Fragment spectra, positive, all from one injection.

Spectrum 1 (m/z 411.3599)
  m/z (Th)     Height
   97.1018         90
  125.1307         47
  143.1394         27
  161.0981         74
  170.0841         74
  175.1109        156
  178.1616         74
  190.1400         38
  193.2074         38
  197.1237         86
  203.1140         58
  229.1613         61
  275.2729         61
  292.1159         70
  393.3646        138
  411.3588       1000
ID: Best ion formula, uncertain: C29H47O+. A better scan would help confirm this. Retention 9.6 min.

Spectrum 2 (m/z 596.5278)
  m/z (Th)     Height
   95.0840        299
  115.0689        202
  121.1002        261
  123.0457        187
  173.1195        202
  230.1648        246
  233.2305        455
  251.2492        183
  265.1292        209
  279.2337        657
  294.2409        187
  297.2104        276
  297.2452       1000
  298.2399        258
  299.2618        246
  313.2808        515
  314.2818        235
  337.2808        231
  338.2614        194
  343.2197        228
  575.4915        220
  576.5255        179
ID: Best ion formula, uncertain: C36H70NO5+. A better scan would help confirm this. Retention 9.5 min.

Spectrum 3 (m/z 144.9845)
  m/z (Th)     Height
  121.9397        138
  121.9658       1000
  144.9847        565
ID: Likely inorganic or metal-containing ion. A better scan would help confirm this. Estimated probability 0.75. Retention 9.7 min.

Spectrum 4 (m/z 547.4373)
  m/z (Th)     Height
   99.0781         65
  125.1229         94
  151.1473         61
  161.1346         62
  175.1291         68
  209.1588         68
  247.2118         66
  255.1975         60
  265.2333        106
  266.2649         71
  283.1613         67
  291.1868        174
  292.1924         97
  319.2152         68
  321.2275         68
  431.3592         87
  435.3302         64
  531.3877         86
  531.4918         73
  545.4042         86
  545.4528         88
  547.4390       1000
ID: Best ion formula, uncertain: C32H60NaO5+. Another ion of the same compound would help confirm this. Retention 9.1 min.

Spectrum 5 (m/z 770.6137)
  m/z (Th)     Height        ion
  245.2242         73  C18H29+
  250.2556         94 C17H32N+
  262.2538       1000 C18H32N+
  263.2468        212
  298.2426         63
  309.2742        130
  328.2718        102
  328.3167         61
  430.2161         65
  572.5051        114
  572.5519        268
  574.5411         74
  590.4979        233 C33H68NO7+ (C11H16O2 lost)
  590.5444        347
  591.5558        188 C42H71O+ (C2H13NO8 lost)
  608.5557        220 C38H74NO4+ (C6H10O5 lost)
  752.6060        474 C44H82NO8+ (H2O lost)
  753.6122        290
  754.6107        181
  767.6122         60
  768.5664        117
  770.6237        484 precursor
ID: Likely formula C44H83NO9 ([M+H]+, ion C44H84NO9+). Estimated probability 0.78. Retention 9.5 min.

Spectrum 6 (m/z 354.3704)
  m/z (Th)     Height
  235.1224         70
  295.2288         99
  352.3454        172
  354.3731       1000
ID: Best ion formula, uncertain: C23H48NO+. A better scan would help confirm this. Retention 9.2 min.

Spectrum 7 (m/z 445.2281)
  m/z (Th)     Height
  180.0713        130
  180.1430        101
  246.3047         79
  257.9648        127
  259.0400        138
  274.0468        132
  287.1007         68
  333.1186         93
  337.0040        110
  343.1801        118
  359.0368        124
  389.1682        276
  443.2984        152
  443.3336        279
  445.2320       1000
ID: Best ion formula, uncertain: C20H39NaO7P+. A better scan would help confirm this. Retention 9.8 min.

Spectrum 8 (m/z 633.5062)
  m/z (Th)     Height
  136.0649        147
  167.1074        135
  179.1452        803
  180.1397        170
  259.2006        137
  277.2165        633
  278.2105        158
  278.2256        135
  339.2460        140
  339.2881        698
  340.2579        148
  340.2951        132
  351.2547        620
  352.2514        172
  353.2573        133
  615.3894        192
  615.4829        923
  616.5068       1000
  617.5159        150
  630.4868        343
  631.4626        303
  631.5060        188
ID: Best ion formula, uncertain: C39H69O6+. Retention 9.4 min.

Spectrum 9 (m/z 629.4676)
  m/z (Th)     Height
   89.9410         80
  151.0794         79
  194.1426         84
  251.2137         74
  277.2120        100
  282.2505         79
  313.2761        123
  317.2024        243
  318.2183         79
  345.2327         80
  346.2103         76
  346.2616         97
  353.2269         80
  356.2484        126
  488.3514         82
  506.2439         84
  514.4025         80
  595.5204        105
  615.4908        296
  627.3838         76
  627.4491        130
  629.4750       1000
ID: Best ion formula, uncertain: C37H66NaO6+. Another ion of the same compound would help confirm this. Retention 9.3 min.

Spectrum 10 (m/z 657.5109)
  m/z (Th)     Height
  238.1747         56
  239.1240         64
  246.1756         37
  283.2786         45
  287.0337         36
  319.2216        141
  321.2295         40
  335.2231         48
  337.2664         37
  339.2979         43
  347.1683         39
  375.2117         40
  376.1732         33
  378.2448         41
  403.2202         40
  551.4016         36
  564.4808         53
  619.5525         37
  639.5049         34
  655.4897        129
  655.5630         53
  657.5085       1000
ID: Best ion formula, uncertain: C39H70NaO6+. Another ion of the same compound would help confirm this. Retention 9.7 min.

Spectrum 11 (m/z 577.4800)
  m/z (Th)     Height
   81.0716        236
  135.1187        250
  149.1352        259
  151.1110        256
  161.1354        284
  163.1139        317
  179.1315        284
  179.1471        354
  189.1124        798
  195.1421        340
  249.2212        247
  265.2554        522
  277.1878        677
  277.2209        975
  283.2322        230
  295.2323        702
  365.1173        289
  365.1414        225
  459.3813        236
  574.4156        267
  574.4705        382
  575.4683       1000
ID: Best ion formula, uncertain: C36H65O5+. Much of the strong signal is not assigned to this ion. Retention 9.4 min.

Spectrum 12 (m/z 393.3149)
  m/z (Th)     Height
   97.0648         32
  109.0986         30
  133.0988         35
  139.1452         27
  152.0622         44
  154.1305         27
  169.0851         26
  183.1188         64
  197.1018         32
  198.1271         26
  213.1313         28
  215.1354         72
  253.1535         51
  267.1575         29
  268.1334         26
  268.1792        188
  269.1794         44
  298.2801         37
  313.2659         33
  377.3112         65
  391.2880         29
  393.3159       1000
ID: Best ion formula, uncertain: C28H41O+. This spectrum alone may not be enough to confirm it. Retention 9.0 min.

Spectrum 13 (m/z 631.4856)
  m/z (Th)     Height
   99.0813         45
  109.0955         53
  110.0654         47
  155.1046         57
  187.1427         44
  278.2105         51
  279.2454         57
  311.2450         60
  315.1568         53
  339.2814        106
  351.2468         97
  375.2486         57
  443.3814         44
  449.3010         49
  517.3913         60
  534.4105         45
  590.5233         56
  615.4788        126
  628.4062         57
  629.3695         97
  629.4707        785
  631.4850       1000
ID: Ranked ion formulas (unconfirmed): C34H67N2O8+ (68% of fragment height). Retention 9.2 min.

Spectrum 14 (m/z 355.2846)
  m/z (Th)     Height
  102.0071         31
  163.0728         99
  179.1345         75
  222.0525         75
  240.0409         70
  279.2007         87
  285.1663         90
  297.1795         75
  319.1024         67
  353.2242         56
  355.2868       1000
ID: Best ion formula, uncertain: C21H39O4+. A better scan would help confirm this. Retention 9.1 min.

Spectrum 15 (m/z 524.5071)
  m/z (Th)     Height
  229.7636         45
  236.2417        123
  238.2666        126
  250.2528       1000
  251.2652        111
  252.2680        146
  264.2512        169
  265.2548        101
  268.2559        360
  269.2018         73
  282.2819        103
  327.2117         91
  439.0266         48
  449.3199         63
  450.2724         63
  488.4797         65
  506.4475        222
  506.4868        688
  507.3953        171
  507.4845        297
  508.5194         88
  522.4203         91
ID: Best ion formula, uncertain: C33H66NO3+. A better scan would help confirm this. Much of the strong signal is not assigned to this ion. Retention 9.6 min.

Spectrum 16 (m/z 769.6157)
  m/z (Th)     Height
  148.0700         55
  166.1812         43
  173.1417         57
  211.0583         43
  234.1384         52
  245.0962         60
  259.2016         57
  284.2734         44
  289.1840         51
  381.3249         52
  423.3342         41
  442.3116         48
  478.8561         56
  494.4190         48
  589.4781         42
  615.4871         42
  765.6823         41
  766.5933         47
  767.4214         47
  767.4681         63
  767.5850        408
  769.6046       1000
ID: Best ion formula, uncertain: C43H86NaO9+. Another ion of the same compound would help confirm this. Retention 9.2 min.

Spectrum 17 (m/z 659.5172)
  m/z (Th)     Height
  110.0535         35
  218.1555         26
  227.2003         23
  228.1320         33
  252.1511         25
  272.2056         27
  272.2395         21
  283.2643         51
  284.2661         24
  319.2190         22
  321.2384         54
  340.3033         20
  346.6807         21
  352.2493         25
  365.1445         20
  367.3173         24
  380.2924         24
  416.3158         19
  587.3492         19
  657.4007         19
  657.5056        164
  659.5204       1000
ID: Best ion formula, uncertain: C39H72NaO6+. A better scan would help confirm this. Retention 9.6 min.

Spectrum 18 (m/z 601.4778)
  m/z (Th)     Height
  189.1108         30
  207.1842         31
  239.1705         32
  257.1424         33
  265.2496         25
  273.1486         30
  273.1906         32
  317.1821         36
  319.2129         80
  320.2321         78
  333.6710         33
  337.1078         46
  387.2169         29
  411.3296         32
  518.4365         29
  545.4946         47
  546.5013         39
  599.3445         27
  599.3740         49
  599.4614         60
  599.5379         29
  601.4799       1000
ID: Best ion formula, uncertain: C36H66NaO5+. Another ion of the same compound would help confirm this. Retention 9.5 min.

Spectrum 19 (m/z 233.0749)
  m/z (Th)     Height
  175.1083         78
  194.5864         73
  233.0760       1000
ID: Ion formula C11H14NaO4+; adduct and structure open. Another ion of the same compound would help confirm this. Retention 9.5 min.

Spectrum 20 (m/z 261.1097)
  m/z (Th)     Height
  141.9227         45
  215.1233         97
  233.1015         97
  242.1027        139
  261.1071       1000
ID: Best ion formula, uncertain: C13H18NaO4+. Another ion of the same compound would help confirm this. Retention 9.3 min.

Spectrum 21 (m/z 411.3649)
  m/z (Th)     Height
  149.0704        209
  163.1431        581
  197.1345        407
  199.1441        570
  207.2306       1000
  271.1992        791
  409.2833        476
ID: Best ion formula, uncertain: C29H47O+. A better scan would help confirm this. Retention 9.7 min.

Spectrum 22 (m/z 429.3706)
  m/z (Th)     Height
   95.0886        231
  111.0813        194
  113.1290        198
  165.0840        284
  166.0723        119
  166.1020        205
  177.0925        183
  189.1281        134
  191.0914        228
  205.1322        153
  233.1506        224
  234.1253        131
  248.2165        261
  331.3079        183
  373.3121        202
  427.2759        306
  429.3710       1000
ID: Best ion formula, uncertain: C29H49O2+. A better scan would help confirm this. Much of the strong signal is not assigned to this ion. Retention 9.2 min.

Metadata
Species: Homo sapiens
Acquired on: maXis
Preparation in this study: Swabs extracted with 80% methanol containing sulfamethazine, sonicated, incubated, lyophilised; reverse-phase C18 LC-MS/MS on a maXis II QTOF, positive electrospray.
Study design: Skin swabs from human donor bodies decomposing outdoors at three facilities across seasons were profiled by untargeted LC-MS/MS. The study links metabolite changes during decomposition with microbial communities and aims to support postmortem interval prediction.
Sample: extract: 80% methanol; material: skin swab; method: reverse phase C18, positive ESI, maXis II; treatment: decomposition of donor body outdoors; clinical group: deceased
Study: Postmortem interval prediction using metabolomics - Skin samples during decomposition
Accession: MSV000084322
